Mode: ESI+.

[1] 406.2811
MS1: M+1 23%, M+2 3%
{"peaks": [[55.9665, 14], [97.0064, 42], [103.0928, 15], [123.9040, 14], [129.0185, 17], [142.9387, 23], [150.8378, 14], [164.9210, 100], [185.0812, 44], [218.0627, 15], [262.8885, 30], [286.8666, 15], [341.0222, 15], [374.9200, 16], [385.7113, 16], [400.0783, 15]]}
Tentative composition C20H40NO7+. This spectrum alone may not be enough to confirm it. Much of the strong signal is not assigned to this ion. It comes off at 34.2 min. Energy setting: 27.5.

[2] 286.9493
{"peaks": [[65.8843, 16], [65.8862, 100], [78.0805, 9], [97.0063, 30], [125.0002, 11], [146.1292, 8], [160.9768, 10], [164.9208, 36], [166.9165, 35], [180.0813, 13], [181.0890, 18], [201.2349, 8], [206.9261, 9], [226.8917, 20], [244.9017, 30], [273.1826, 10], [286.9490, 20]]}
Likely inorganic or metal-containing ion. A better scan would help confirm this. The spectrum may be mixed. It comes off at 34.2 min. Energy setting: 27.5.

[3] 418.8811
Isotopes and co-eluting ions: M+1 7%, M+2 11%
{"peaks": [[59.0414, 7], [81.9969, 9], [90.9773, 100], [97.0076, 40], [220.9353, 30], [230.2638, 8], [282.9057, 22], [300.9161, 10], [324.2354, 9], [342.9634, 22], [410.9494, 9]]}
Likely inorganic or metal-containing ion. It comes off at 34.2 min. Energy setting: 27.5.

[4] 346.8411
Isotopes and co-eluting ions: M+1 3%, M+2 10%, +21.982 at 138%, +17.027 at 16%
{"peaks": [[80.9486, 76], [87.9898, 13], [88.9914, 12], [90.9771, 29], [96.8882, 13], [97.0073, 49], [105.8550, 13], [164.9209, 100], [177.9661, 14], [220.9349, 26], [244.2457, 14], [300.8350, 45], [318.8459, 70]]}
Likely inorganic or metal-containing ion. It comes off at 34.2 min. Energy setting: 27.5.

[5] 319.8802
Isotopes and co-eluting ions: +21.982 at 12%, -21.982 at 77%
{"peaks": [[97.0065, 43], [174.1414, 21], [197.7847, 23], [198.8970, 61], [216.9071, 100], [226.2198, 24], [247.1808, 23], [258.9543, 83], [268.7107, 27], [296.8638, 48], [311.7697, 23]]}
Likely inorganic or metal-containing ion. It comes off at 34.2 min. Energy setting: 27.5.

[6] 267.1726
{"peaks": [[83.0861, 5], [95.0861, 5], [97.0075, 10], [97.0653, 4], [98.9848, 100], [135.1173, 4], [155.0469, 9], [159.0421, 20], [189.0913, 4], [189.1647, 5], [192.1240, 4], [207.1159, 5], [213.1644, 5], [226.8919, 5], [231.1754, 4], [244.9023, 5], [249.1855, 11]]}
No annotation. The spectrum may be mixed. It comes off at 34.2 min. Energy setting: 27.5.

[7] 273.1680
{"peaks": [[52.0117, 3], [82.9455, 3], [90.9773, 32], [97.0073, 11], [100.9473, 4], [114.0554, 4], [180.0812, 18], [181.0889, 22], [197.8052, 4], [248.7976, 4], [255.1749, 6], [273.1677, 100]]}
Composition C12H26NaO5+; not identified further. Another ion of the same compound would help confirm this. The spectrum may be mixed. It comes off at 34.2 min. Energy setting: 27.5.

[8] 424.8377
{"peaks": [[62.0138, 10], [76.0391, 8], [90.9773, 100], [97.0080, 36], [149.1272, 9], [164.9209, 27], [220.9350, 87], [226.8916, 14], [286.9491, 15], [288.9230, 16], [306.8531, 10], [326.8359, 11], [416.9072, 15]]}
Likely inorganic or metal-containing ion. The spectrum may be mixed. It comes off at 34.2 min. Energy setting: 27.5.

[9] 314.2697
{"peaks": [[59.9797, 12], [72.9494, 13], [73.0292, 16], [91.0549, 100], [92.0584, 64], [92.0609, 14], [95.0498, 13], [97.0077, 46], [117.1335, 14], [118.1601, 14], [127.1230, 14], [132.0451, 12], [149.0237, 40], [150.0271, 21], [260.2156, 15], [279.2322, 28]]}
A weak lead: FA 18:2;O, C18H32O3, [M+NH4]+. The spectrum may be mixed. It comes off at 34.2 min. Energy setting: 27.5.

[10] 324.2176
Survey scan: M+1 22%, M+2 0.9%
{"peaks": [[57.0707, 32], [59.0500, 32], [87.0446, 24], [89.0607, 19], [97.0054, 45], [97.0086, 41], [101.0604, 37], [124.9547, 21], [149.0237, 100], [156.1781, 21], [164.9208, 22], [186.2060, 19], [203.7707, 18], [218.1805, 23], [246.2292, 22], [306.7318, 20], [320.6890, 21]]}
Tentative composition C18H30NO4+. It comes off at 34.2 min. Energy setting: 27.5.

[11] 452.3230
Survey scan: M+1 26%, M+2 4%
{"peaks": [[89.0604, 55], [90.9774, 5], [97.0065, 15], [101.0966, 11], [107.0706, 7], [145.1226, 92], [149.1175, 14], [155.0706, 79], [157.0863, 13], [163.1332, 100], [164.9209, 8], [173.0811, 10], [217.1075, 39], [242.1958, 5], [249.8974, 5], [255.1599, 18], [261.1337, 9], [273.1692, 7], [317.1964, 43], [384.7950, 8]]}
[M+NH4]+ of C22H42O8; best candidate, uncertain: Bis[2-(2-butoxyethoxy)ethyl] hexandioate, CCCCOCCOCCOC(=O)CCCCC(=O)OCCOCCOCCCC. It comes off at 34.2 min. Energy setting: 27.5.
Peak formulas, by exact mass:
m/z 89.0604 C4H9O2+
m/z 101.0966 C6H13O+
m/z 107.0706 C4H11O3+
m/z 145.1226 C8H17O2+
m/z 149.1175 C7H17O3+
m/z 155.0706 C8H11O3+
m/z 157.0863 C8H13O3+
m/z 163.1332 C8H19O3+
m/z 173.0811 C8H13O4+
m/z 217.1075 C10H17O5+
Ranked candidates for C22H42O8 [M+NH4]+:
Bis[2-(2-butoxyethoxy)ethyl] hexandioate, CCCCOCCOCCOC(=O)CCCCC(=O)OCCOCCOCCCC, p=69%
none of these, p=31%

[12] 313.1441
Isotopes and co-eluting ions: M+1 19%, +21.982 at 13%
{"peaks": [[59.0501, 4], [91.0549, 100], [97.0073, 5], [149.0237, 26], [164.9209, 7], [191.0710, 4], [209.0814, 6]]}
[M+H]+ of C19H20O4; probably Benzyl butyl phthalate, CCCCOC(=O)c1ccccc1C(=O)OCc1ccccc1 or a near isomer. It comes off at 34.2 min. Energy setting: 27.5.
Peak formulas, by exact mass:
m/z 59.0501 C3H7O+
m/z 91.0549 C7H7+
m/z 149.0237 C8H5O3+
m/z 191.0710 C11H11O3+
m/z 209.0814 C11H13O4+
Ranked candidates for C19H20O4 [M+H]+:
Benzyl butyl phthalate, CCCCOC(=O)c1ccccc1C(=O)OCc1ccccc1, p=82%
none of these, p=18%

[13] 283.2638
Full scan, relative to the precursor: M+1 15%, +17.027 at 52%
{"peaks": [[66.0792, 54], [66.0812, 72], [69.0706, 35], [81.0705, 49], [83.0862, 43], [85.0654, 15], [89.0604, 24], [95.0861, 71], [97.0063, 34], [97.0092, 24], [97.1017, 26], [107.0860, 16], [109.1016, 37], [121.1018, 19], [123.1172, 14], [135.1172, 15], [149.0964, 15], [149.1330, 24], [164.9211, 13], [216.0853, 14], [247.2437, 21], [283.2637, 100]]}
Likely formula C18H34O2 ([M+H]+, ion C18H35O2+). It comes off at 34.2 min. Energy setting: 27.5.
Peak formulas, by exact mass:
m/z 69.0706 C5H9+
m/z 81.0705 C6H9+
m/z 83.0862 C6H11+
m/z 85.0654 C5H9O+
m/z 95.0861 C7H11+
m/z 97.1017 C7H13+
m/z 107.0860 C8H11+
m/z 109.1016 C8H13+
m/z 121.1018 C9H13+
m/z 123.1172 C9H15+
m/z 135.1172 C10H15+
m/z 149.1330 C11H17+
m/z 247.2437 C18H31+
m/z 283.2637 C18H35O2+ (precursor)

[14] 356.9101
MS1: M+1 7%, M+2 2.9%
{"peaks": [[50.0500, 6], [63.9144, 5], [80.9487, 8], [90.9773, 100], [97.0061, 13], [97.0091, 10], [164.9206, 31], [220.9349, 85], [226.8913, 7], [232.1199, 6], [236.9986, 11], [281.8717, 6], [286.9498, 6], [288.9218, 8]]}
Likely inorganic or metal-containing ion. It comes off at 34.2 min. Energy setting: 27.5.

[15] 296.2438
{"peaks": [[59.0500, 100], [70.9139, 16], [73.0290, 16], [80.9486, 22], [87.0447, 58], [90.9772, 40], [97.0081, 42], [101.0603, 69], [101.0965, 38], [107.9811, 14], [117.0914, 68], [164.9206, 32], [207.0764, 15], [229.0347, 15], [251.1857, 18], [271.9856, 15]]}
Tentative composition C14H34NO5+. This spectrum alone may not be enough to confirm it. The spectrum may be mixed. It comes off at 34.2 min. Energy setting: 27.5.
Peak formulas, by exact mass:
m/z 59.0500 C3H7O+
m/z 73.0290 C3H5O2+
m/z 87.0447 C4H7O2+
m/z 101.0603 C5H9O2+
m/z 101.0965 C6H13O+
m/z 117.0914 C6H13O2+
m/z 251.1857 C12H27O5+

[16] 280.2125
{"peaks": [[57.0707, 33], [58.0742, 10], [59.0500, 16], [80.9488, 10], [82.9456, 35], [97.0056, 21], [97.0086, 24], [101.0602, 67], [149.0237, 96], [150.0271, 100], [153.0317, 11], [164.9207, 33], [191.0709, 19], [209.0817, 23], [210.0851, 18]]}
Tentative composition C13H30NO5+. The spectrum may be mixed. It comes off at 34.2 min. Energy setting: 27.5.

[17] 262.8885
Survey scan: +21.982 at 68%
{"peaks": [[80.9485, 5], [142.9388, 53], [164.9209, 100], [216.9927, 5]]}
Likely inorganic or metal-containing ion. It comes off at 34.2 min. Energy setting: 27.5.

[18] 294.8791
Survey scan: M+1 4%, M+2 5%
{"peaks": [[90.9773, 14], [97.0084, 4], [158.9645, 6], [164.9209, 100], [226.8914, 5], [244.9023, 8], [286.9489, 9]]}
Likely inorganic or metal-containing ion. It comes off at 34.2 min. Energy setting: 27.5.

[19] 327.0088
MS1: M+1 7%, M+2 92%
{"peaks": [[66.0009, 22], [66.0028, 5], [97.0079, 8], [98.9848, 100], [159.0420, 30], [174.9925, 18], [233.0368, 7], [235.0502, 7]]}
Tentative composition C9H19Cl3O4P+. It comes off at 34.2 min. Energy setting: 27.5.

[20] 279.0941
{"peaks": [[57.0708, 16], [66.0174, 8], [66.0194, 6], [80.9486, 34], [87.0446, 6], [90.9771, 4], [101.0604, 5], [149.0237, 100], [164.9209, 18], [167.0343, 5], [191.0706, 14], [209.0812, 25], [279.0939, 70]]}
Tentative composition C18H16OP+. Much of the strong signal is not assigned to this ion. The spectrum may be mixed. It comes off at 34.3 min. Energy setting: 27.5.

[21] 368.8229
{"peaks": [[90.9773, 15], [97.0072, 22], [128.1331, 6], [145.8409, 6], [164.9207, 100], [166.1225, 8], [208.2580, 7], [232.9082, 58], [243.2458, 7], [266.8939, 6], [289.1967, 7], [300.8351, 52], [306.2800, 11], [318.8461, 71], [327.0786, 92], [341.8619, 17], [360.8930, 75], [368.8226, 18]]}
Likely inorganic or metal-containing ion. The spectrum may be mixed. It comes off at 34.3 min. Energy setting: 27.5.

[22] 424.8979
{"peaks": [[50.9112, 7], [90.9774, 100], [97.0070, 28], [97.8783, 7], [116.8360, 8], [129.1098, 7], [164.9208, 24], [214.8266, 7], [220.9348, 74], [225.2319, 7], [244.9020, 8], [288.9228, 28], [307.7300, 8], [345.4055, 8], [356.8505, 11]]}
Likely inorganic or metal-containing ion. A better scan would help confirm this. The spectrum may be mixed. It comes off at 34.3 min. Energy setting: 27.5.

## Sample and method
Source: Homo sapiens
Instrument: Thermo Q Exactive Orbitrap
Preparation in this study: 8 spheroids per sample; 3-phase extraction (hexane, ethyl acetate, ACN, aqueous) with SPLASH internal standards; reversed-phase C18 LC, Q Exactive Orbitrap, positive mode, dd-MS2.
Run details: method: hexane phase; reversed phase C18; positive mode; time: day 12; extract: hexane phase; material: Adipocyte spheroids; strain: TERT-hWA; treatment: adipogenic differentiation cocktail
Title: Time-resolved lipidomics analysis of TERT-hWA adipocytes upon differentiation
